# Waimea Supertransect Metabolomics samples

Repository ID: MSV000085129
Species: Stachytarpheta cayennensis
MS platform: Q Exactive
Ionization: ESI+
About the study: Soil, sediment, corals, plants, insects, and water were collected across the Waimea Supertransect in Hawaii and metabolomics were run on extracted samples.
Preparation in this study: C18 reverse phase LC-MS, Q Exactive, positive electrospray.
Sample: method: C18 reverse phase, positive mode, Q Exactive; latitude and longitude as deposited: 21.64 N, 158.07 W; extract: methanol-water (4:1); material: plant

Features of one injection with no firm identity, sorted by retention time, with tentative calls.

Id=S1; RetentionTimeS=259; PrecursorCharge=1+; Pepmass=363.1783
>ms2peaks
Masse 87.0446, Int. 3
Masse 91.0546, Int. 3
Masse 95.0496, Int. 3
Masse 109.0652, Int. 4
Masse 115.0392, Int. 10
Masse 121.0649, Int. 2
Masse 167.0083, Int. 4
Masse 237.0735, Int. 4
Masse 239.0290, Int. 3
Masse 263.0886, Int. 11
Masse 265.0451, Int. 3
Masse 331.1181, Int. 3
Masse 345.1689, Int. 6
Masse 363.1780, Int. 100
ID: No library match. Candidate ion formulas, none certain: C18H28NaO6+, score 0.17. Losses from the precursor: H2O to 345.1689. By mass alone: 121.0649 C8H9O+, 115.0392 C5H7O3+, 109.0652 C7H9O+, 95.0496 C6H7O+, 91.0546 C7H7+, 87.0446 C4H7O2+.

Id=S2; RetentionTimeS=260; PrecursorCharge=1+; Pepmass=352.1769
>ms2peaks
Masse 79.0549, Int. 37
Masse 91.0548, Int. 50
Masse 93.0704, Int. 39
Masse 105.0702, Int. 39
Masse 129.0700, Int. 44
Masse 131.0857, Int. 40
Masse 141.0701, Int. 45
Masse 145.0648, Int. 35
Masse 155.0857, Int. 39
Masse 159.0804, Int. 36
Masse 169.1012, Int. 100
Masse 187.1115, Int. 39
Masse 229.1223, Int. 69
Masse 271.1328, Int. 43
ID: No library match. Candidate ion formulas, none certain: C18H26NO6+, score 0.38. By mass alone: 169.1012 C13H13+, 155.0857 C12H11+, 141.0701 C11H9+, 131.0857 C10H11+, 129.0700 C10H9+, 105.0702 C8H9+, 93.0704 C7H9+, 91.0548 C7H7+, 79.0549 C6H7+.

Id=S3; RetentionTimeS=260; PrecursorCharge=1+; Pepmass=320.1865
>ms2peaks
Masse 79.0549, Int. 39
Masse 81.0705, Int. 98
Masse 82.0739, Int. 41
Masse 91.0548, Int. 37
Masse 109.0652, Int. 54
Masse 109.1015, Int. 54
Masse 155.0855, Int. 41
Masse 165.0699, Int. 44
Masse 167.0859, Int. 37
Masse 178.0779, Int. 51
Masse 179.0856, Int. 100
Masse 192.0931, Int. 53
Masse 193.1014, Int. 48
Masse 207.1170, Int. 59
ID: Best ion formula, uncertain: C18H26NO4+. Estimated probability 0.69.
Peak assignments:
- m/z 79.0549 C6H7+
- m/z 81.0705 C6H9+
- m/z 91.0548 C7H7+
- m/z 109.0652 C7H9O+
- m/z 109.1015 C8H13+
- m/z 155.0855 C12H11+ loss of C6H15NO4
- m/z 165.0699 C13H9+ loss of C5H17NO4
- m/z 167.0859 C13H11+ loss of C5H15NO4
- m/z 192.0931 C15H12+•
- m/z 193.1014 C15H13+ loss of C3H13NO4
- m/z 207.1170 C16H15+ loss of C2H11NO4
